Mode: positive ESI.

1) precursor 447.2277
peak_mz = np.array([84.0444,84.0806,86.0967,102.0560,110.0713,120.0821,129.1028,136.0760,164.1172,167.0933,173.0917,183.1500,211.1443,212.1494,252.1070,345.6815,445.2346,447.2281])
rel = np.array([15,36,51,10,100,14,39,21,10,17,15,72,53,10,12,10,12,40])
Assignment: Ion formula probably C22H31N4O6+. This spectrum alone may not be enough to confirm it. Estimated probability 0.55. Retention 137 s.
Structure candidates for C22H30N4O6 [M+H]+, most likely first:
  CCC(C)C(N)C(=O)NC(Cc1c[nH]c2ccccc12)C(=O)NC(CCC(=O)O)C(=O)O, p=0.17
  CC(C)CC(N)C(=O)NC(Cc1c[nH]c2ccccc12)C(=O)NC(CCC(=O)O)C(=O)O, p=0.03
  none of these, p=0.80
Fragment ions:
  447.2281 C22H31N4O6+ precursor
  211.1443 C11H19N2O2+
  183.1500 C10H19N2O+
  173.0917 C7H13N2O3+
  167.0933 C7H11N4O+
  136.0760 C8H10NO+
  129.1028 C6H13N2O+
  110.0713 C5H8N3+
  102.0560 C4H8NO2+
  86.0967 C5H12N+
  84.0806 C5H10N+
  84.0444 C4H6NO+

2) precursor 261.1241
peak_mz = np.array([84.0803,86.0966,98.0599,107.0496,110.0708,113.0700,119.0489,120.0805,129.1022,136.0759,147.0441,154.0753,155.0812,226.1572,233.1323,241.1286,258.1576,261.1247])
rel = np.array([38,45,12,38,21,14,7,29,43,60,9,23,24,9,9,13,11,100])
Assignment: [M+H]+ of C14H16N2O3; a weak lead is cyclo(tyrosyl-prolyl), O=C1NC(Cc2ccc(O)cc2)C(=O)N2CCCC12 or something close to it. Likely class: Carboxylic acids and derivatives. Estimated probability 0.66. Retention 138 s.
Structure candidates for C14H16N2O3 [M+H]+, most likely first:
  cyclo(tyrosyl-prolyl), O=C1NC(Cc2ccc(O)cc2)C(=O)N2CCCC12, p=0.66
  none of these, p=0.34
Fragment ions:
  261.1247 C14H17N2O3+ precursor
  155.0812 C7H11N2O2+
  147.0441 C9H7O2+
  136.0759 C8H10NO+
  129.1022 C6H13N2O+
  120.0805 C8H10N+
  119.0489 C8H7O+
  107.0496 C7H7O+
  98.0599 C5H8NO+
  86.0966 C5H12N+
  84.0803 C5H10N+

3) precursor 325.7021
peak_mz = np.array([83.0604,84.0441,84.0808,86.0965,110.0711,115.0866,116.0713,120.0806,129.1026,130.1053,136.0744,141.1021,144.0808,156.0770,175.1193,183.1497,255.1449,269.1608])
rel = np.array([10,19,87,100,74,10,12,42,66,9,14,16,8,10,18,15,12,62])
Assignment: Low-mass fragments fit 120.0806 C8H10N+, 116.0713 C5H10NO2+, 115.0866 C5H11N2O+, 110.0711 C5H8N3+, 86.0965 C5H12N+, 84.0808 C5H10N+, 84.0441 C4H6NO+, 83.0604 C4H7N2+. Often a marker: 120.0806 (phenylalanine immonium), 110.0711 (histidine immonium), 86.0965 (leucine or isoleucine immonium); isomers are possible. Formula: undetermined. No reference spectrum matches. Retention 137 s.

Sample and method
Sample origin: Slackia isoflavoniconvertens
Mass spectrometer: maXis
Preparation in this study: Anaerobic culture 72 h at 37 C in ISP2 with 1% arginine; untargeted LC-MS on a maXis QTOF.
Setting: anaerobic, 37 C
Time: 72 h
Strain: OB21GAM31
Method: maXis
Medium: ISP2 with 1% arginine
Title: UCSF E lenta cultures of 30 isolates
